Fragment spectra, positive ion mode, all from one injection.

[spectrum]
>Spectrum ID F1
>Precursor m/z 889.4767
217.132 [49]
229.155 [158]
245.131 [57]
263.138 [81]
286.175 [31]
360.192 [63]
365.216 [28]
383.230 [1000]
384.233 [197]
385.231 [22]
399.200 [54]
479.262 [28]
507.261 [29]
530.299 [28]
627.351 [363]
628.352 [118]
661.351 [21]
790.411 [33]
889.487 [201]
[M+H]+ of C46H64N8O10; a weak lead is CCC(C)C(NC(=O)C1CCCN1C(=O)CNC(=O)C1CCCN1C(=O)C(Cc1ccccc1)NC(=O)C1CCCN1C(=O)C(Cc1ccc(O)cc1)NC(=O)C(N)C(C)C)C(=O)O or something close to it. Likely class: Carboxylic acids and derivatives. RT = 4.0 min.
Peaks:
  229.155 C11H21N2O3+
  889.487 C46H65N8O10+ (precursor)
Ranked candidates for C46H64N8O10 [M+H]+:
  CCC(C)C(NC(=O)C1CCCN1C(=O)CNC(=O)C1CCCN1C(=O)C(Cc1ccccc1)NC(=O)C1CCCN1C(=O)C(Cc1ccc(O)cc1)NC(=O)C(N)C(C)C)C(=O)O: 38%
  none of these: 62%

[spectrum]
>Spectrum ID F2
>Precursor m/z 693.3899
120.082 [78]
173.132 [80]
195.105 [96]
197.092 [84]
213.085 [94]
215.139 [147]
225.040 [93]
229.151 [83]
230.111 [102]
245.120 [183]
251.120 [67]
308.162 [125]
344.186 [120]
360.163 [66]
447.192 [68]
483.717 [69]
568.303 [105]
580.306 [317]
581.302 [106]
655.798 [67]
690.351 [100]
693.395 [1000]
Likely formula C35H54N6O7 ([M+Na]+, ion C35H54N6NaO7+). Another ion of the same compound would help confirm this. RT = 4.0 min.
Peaks:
  120.082 C8H10N+
  229.151 C9H22N2NaO3+
  693.395 C35H54N6NaO7+ (precursor)

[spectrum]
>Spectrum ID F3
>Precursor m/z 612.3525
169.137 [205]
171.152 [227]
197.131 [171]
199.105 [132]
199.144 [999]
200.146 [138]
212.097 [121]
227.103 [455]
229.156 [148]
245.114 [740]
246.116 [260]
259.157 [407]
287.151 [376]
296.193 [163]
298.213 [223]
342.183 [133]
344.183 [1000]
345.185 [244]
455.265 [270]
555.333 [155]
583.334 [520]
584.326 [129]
Formula: undetermined. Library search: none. RT = 4.2 min

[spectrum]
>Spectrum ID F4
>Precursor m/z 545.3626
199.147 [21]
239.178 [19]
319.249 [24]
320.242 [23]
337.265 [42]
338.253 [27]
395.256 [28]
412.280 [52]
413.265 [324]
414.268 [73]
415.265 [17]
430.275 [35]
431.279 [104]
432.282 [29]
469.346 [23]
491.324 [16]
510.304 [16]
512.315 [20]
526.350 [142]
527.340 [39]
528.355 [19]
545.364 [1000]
Ion formula probably C30H51NNaO6+. What was isolated is the M+1 isotope of that ion. RT = 5.5 min

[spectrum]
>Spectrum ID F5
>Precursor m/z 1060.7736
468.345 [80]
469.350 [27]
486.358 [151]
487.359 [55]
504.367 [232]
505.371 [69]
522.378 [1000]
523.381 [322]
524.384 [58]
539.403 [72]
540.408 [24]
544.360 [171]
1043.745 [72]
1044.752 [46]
Ion formula C60H106N3O12+; adduct and structure open. Another ion of the same compound would help confirm this. Some main peaks are unassigned, so the spectrum may be mixed. RT = 5.5 min

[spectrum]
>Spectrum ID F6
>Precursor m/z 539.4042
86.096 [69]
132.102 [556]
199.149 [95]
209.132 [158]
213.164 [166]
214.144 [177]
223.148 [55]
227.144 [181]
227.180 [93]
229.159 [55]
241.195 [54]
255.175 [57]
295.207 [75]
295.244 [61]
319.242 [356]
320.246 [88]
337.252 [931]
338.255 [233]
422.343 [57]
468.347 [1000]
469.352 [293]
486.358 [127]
Likely Leucocholic acid, CC(C)CC(NC(=O)CCC(C)C1CCC2C3C(O)CC4CC(O)CCC4(C)C3CC(O)C12C)C(=O)O or a close isomer (C30H51NO6, [M+NH4]+). Likely class: Steroids and steroid derivatives. RT = 5.5 min.
Peaks:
  86.096 C5H12N+
  132.102 C6H14NO2+
  199.149 C15H19+
  209.132 C16H17+
  213.164 C16H21+
  214.144 C11H20NO3+
  223.148 C17H19+
  227.144 C16H19O+
  227.180 C17H23+
  229.159 C16H21O+
  241.195 C18H25+
  255.175 C18H23O+
  295.207 C21H27O+
  295.244 C22H31+
  337.252 C19H33N2O3+
  468.347 C30H46NO3+ (H9NO3 lost)
  486.358 C30H48NO4+ (2 H2O + NH3 lost)
Ranked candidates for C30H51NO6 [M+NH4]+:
  Leucocholic acid, CC(C)CC(NC(=O)CCC(C)C1CCC2C3C(O)CC4CC(O)CCC4(C)C3CC(O)C12C)C(=O)O: 82%
  none of these: 18%

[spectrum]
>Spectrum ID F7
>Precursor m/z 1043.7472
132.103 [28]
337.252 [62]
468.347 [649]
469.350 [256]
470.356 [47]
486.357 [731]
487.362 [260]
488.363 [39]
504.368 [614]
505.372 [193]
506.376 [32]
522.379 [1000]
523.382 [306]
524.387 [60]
Ion formula C60H103N2O12+; adduct and structure open. Likely class: Steroids and steroid derivatives. RT = 5.5 min.
Peaks:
  337.252 C24H33O+
  468.347 C30H46NO3+
  486.357 C30H48NO4+
  504.368 C30H50NO5+

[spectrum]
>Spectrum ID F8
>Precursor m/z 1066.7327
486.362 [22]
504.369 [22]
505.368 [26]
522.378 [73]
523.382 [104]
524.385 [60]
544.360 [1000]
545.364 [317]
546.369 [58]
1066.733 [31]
Ion formula probably C60H102N2NaO12+. What was isolated is the M+1 isotope of that ion. RT = 5.5 min

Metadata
Instrument: maXis
Treatment: Leucochoic acid
Setting: bioreactor
Time: 24 h
Title: Bile Acid Bioreactor Samples
